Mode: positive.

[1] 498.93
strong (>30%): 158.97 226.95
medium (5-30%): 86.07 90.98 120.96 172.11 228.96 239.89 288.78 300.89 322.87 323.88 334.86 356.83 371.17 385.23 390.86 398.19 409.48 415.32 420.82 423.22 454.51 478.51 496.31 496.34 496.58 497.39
Likely inorganic or metal-containing ion. Retention 587 s.

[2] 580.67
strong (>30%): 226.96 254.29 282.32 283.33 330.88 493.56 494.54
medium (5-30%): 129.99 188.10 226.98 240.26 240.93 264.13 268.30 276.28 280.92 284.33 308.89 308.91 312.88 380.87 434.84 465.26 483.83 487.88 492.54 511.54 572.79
Likely inorganic or metal-containing ion. Retention 647 s.

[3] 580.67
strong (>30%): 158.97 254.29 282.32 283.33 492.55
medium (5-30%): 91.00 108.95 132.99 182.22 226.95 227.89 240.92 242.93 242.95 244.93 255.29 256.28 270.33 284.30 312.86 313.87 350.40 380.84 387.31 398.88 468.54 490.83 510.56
Likely inorganic or metal-containing ion. Retention 658 s.

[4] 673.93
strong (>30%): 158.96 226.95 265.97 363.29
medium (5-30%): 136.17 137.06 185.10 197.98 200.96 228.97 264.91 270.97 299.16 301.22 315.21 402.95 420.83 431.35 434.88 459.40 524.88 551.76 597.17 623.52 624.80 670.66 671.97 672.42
Likely inorganic or metal-containing ion. Retention 720 s.

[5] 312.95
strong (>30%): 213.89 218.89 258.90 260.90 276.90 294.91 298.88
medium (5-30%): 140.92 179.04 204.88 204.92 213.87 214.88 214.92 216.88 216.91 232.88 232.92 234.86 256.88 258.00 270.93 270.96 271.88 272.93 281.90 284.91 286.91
Likely inorganic or metal-containing ion. Retention 811 s.

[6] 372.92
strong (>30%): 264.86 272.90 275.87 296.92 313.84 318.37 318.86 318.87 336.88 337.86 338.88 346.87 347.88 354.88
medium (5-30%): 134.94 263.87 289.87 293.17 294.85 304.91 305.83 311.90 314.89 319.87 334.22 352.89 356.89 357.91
Likely inorganic or metal-containing ion. Retention 814 s.

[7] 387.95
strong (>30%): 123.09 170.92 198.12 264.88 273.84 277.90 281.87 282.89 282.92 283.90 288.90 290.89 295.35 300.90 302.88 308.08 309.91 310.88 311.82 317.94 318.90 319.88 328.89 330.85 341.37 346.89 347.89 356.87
Likely inorganic or metal-containing ion. Retention 818 s.

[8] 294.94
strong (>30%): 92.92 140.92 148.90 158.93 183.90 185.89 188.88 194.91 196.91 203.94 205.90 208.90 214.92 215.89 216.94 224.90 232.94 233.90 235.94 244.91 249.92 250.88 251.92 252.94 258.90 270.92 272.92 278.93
Likely inorganic or metal-containing ion. Retention 821 s.

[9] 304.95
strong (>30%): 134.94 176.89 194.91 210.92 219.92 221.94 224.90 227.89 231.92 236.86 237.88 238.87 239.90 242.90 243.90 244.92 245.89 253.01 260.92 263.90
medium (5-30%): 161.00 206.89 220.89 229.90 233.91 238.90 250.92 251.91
Likely inorganic or metal-containing ion. Retention 829 s.

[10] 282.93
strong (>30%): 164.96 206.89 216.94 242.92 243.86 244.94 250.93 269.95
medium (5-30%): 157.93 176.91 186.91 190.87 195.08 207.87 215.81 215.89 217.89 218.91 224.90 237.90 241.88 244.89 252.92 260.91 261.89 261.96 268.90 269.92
Likely inorganic or metal-containing ion. Retention 831 s.

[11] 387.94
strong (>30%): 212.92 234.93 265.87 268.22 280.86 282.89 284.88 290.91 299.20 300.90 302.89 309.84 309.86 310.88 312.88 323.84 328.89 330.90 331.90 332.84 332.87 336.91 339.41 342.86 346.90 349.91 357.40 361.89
Likely inorganic or metal-containing ion. Retention 833 s.

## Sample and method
Listed for the study as a whole: Acropora yongei, Pocillopora damicornis, Bryopsis, Halimeda
Instrument: maXis
Study design: Laboratory experiment in which the coral Acropora yongei was placed in direct and indirect interaction with two algae species, another coral species, and cold temperature. The design tests how these interactions alter coral and algal metabolite profiles.
Method: maXis instrument
Project: coral-algae laboratory interaction experiments
MassIVE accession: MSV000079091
